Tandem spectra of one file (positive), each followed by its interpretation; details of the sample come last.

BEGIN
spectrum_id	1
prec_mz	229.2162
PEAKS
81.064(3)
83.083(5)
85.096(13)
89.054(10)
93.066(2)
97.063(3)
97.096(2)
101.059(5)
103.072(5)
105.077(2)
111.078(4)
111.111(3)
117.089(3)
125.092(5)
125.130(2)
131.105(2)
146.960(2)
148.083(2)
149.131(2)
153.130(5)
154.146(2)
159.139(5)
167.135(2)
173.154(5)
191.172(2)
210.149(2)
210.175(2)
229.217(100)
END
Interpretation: Tentative composition C14H29O2+. Observed at 5.1 min.

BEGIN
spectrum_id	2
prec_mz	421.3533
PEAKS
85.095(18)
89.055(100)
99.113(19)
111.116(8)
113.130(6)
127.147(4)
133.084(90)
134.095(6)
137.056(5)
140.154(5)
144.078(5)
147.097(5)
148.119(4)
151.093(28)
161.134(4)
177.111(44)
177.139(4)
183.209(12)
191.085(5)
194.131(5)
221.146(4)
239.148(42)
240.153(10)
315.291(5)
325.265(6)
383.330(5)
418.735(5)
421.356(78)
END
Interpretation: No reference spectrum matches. Formula: undetermined. By mass alone: 113.130 C8H17+, 111.116 C8H15+. Observed at 5.1 min.

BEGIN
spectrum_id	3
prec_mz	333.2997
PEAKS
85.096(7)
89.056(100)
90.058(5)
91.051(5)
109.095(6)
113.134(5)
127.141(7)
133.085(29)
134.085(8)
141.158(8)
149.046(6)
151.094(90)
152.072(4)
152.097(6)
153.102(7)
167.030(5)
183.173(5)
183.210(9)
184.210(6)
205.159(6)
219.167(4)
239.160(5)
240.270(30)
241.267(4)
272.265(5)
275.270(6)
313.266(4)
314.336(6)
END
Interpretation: C19H41O4+; most likely C19H40O4 as [M+H]+. No structure assigned. Observed at 5.2 min.

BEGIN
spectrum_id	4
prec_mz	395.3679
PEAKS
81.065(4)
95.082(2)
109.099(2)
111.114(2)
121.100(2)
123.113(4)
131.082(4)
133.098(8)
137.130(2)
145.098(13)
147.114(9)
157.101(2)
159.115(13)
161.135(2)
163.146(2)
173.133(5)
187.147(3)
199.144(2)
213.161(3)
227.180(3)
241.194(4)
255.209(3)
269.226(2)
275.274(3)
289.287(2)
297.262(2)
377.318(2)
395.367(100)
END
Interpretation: Tentative composition C29H47+. Observed at 5.2 min.

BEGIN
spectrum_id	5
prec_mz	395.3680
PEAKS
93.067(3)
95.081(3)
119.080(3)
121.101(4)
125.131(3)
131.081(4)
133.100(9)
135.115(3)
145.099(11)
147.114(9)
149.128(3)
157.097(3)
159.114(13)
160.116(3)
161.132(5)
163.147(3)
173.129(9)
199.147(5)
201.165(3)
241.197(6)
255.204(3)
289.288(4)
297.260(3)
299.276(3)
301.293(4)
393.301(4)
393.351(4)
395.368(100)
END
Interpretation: Tentative composition C29H47+. Observed at 5.2 min.

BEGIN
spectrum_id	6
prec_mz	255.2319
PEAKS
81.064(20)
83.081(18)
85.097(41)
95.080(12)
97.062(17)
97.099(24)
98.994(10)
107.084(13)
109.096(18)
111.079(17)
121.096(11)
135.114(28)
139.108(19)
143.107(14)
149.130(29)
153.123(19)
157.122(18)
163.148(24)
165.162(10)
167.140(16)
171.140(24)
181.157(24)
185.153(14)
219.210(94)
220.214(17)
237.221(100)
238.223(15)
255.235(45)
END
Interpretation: Ion formula C16H31O2+; adduct and structure open. A better scan would help confirm this. Much of the strong signal is not assigned to this ion. Observed at 5.2 min.

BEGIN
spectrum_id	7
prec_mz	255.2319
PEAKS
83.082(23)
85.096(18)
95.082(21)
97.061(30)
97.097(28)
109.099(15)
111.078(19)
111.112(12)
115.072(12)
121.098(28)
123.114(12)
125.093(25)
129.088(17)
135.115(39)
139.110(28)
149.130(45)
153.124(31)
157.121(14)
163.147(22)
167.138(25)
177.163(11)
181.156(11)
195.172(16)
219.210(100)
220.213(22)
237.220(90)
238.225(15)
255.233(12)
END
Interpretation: Ion formula C16H31O2+; adduct and structure open. A better scan would help confirm this. Much of the strong signal is not assigned to this ion. Observed at 5.2 min.

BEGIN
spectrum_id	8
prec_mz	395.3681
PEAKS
81.065(6)
85.095(2)
95.081(2)
97.097(2)
107.084(2) [C8H11+]
111.113(2)
121.098(3)
131.083(3)
133.098(7)
145.099(15) [C11H13+]
147.114(5)
151.146(1) [C11H19+]
157.099(2) [C12H13+]
159.115(13) [C12H15+]
161.130(2) [C12H17+]
173.130(5) [C13H17+]
185.132(3) [C14H17+]
199.147(2) [C15H19+]
201.161(2) [C15H21+]
213.161(3) [C16H21+]
241.194(3) [C18H25+]
247.239(2) [C18H31+]
255.211(4) [C19H27+]
275.275(4) [C20H35+]
289.292(2)
313.288(2) [C23H37+]
378.298(2)
395.368(100) [C29H47+ precursor]
END
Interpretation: Tentative composition C29H47+. Likely class: Steroids and steroid derivatives. Observed at 5.2 min.
Candidates, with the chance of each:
- Ikshusterol, CCC(CCC(C)C1CCC2C3C(O)C=C4CC(O)CCC4(C)C3CCC12C)C(C)C as [M+H-2H2O]+ 0.19
- Stigmast-4-ene-3,6-diol, CCC(CCC(C)C1CCC2C3CC(O)C4=CC(O)CCC4(C)C3CCC12C)C(C)C as [M+H-2H2O]+ 0.04
- CCC(CCC(C)C1CCC2C3C=CC4=CC=CCC4(C)C3CCC12C)C(C)C as [M+H]+ 0.04
- something else 0.73

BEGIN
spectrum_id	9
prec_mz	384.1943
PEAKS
100.070(1)
130.046(1)
130.996(1)
151.111(1) [C10H15O+]
160.017(1)
165.128(1) [C11H17O+]
167.103(1) [C8H16NaO2+]
176.966(1)
178.073(1)
186.021(1)
193.118(1) [C10H18NaO2+]
228.071(1)
241.147(1)
257.058(1) [C16H10NaO2+]
271.945(1)
272.068(11) [C16H11NNaO2+]
273.074(2)
280.016(1)
298.259(1)
340.199(1) [C23H27NNa+]
347.341(1)
358.217(1)
365.331(1)
367.347(1)
382.346(1)
384.194(100) [C24H27NNaO2+ precursor]
END
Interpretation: Tentatively Octocrylene, CCCCC(CC)COC(=O)C(C#N)=C(c1ccccc1)c1ccccc1 (C24H27NO2, [M+Na]+). A better scan would help confirm this. Observed at 5.2 min.
Candidates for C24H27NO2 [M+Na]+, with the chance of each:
- Octocrylene, CCCCC(CC)COC(=O)C(C#N)=C(c1ccccc1)c1ccccc1 0.68
- octan-2-yl 2-cyano-3,3-diphenylprop-2-enoate, CCCCCCC(C)OC(=O)C(C#N)=C(c1ccccc1)c1ccccc1 0.04
- something else 0.28

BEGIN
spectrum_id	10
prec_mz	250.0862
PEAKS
105.031(6)
176.058(3)
177.067(5)
178.076(2)
203.072(5)
204.079(28) [C15H10N+]
205.080(4)
206.092(2)
232.075(100) [C16H10NO+]
233.080(20)
250.087(29) [C16H12NO2+ precursor]
END
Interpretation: Tentatively 2-Cyano-3,3-diphenylacrylic acid, N#CC(C(=O)O)=C(c1ccccc1)c1ccccc1 (C16H11NO2, [M+H]+). Observed at 5.2 min.
Candidates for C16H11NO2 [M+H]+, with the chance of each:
- 2-Cyano-3,3-diphenylacrylic acid, N#CC(C(=O)O)=C(c1ccccc1)c1ccccc1 0.66
- something else 0.34

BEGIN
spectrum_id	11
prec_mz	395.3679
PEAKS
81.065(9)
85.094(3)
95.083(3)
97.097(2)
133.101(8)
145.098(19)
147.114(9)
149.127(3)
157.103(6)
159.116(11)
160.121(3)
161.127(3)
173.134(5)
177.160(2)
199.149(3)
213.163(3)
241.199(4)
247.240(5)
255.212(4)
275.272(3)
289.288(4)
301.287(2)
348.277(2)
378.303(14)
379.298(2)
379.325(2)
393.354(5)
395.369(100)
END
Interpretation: Tentative composition C29H47+. Observed at 5.3 min.

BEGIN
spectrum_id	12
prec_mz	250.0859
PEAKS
105.023(2)
136.082(4)
148.087(3)
152.059(2)
158.028(2)
158.980(4)
176.057(4)
177.074(3)
179.080(2)
182.093(6)
193.084(3)
203.072(10)
204.081(22) [C15H10N+]
205.090(4)
206.096(5) [C15H12N+]
207.093(2)
208.088(3)
231.213(2)
232.074(100) [C16H10NO+]
233.039(2)
233.080(16)
250.083(38) [C16H12NO2+ precursor]
END
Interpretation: Tentatively 2-Cyano-3,3-diphenylacrylic acid, N#CC(C(=O)O)=C(c1ccccc1)c1ccccc1 (C16H11NO2, [M+H]+). Observed at 5.3 min.
Candidates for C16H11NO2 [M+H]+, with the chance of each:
- 2-Cyano-3,3-diphenylacrylic acid, N#CC(C(=O)O)=C(c1ccccc1)c1ccccc1 0.64
- something else 0.36

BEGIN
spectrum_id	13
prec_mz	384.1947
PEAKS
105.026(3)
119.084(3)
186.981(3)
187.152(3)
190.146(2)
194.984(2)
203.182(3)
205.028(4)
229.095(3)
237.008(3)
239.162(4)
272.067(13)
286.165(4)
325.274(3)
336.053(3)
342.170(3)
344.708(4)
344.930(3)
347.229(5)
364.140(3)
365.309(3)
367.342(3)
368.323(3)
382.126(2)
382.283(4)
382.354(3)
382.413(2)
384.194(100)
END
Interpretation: Tentative composition C24H27NNaO2+. A better scan would help confirm this. Observed at 5.3 min.

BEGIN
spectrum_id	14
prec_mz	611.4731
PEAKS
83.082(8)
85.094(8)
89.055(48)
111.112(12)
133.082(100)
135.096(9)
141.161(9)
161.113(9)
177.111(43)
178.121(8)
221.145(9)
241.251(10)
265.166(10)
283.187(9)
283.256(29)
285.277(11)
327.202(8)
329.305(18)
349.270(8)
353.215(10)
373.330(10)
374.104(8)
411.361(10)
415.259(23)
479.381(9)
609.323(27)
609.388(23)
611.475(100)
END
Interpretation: C32H67O10+; most likely C32H66O10 as [M+H]+. No structure assigned. Much of the strong signal is not assigned to this ion. Observed at 5.3 min.

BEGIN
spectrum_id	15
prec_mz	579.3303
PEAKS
162.978(5) [C4H4O5P+]
180.988(31) [C4H6O6P+]
216.989(9) [C7H6O6P+]
219.000(6)
234.999(14)
237.050(18) [C8H14O6P+]
244.984(14) [C8H6O7P+]
262.994(100)
263.998(8)
281.004(3)
291.064(3)
293.114(9)
319.059(18)
320.062(5)
337.065(3)
349.179(9) [C16H30O6P+]
375.122(16)
393.132(16) [C16H26O9P+]
394.135(3)
449.195(46) [C20H34O9P+]
450.196(11)
451.196(3)
505.256(20) [C24H42O9P+]
506.254(7)
523.270(14)
524.270(5)
577.379(16)
579.331(30) [C28H52O10P+ precursor]
END
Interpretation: Tentative composition C28H52O10P+. Observed at 5.3 min.

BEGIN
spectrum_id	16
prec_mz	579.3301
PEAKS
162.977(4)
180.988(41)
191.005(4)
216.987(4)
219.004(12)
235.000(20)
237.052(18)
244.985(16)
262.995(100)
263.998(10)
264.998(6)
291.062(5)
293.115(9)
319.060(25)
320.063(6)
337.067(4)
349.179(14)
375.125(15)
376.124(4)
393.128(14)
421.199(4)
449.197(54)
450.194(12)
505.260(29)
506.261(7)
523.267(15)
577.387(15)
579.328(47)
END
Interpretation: Tentative composition C28H52O10P+. Observed at 5.3 min.

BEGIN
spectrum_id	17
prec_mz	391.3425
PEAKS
81.063(4)
85.098(6)
87.046(4)
89.055(46)
97.097(4)
107.065(9)
111.114(4)
113.127(3)
123.114(5)
125.054(3)
127.143(3)
133.055(4)
133.084(47)
134.092(3)
142.159(4)
151.094(9)
167.025(4)
177.111(11)
195.121(100) [C8H19O5+]
196.121(10)
237.176(4)
253.140(4)
261.145(3)
285.275(5) [C18H37O2+]
319.120(3)
329.307(5)
389.387(4)
391.343(57) [C22H47O5+ precursor]
END
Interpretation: C22H47O5+; most likely C22H46O5 as [M+H]+. No structure assigned. A better scan would help confirm this. Observed at 5.4 min.
Candidates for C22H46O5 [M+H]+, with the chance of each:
- 2-[2-[2-(2-tetradecoxyethoxy)ethoxy]ethoxy]ethanol, CCCCCCCCCCCCCCOCCOCCOCCOCCO 0.31
- 2-[2-[2-(2-tetradecan-6-yloxyethoxy)ethoxy]ethoxy]ethanol, CCCCCCCCC(CCCCC)OCCOCCOCCOCCO 0.07
- 2-[2-[2-(2-tetradecan-7-yloxyethoxy)ethoxy]ethoxy]ethanol, CCCCCCCC(CCCCCC)OCCOCCOCCOCCO 0.05
- 2-[2-[2-(2-tetradecan-4-yloxyethoxy)ethoxy]ethoxy]ethanol, CCCCCCCCCCC(CCC)OCCOCCOCCOCCO 0.03
- something else 0.54

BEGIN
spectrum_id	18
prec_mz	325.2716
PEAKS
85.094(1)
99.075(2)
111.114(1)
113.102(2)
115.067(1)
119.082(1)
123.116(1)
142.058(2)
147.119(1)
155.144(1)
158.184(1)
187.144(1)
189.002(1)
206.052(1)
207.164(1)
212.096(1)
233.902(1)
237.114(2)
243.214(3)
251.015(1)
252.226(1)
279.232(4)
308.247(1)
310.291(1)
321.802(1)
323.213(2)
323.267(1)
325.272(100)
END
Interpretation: Ion formula C20H37O3+; adduct and structure open. A better scan would help confirm this. Observed at 5.4 min.

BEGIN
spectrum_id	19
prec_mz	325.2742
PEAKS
81.059(5)
95.081(4)
123.116(7) [C9H15+]
127.107(5)
137.097(6) [C9H13O+]
137.129(7)
141.126(29) [C9H17O+]
151.145(8)
153.131(7)
155.143(7) [C10H19O+]
169.122(35) [C10H17O2+]
169.159(7) [C11H21O+]
170.120(8)
173.127(4)
177.168(4)
179.147(6)
183.135(19)
187.147(10)
195.137(6) [C12H19O2+]
199.023(5)
233.225(10) [C17H29+]
245.228(4)
251.239(17)
261.218(5) [C18H29O+]
261.252(4)
279.232(100) [C18H31O2+]
280.233(21)
325.273(41) [C20H37O3+ precursor]
END
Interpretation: C20H37O3+; most likely C20H36O3 as [M+H]+. No structure assigned. Observed at 5.4 min.

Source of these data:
Organism or sample type: Homo sapiens
Acquired on: maXis
Material: skin
Clinical group: healthy
Dataset: DrugMetabolism
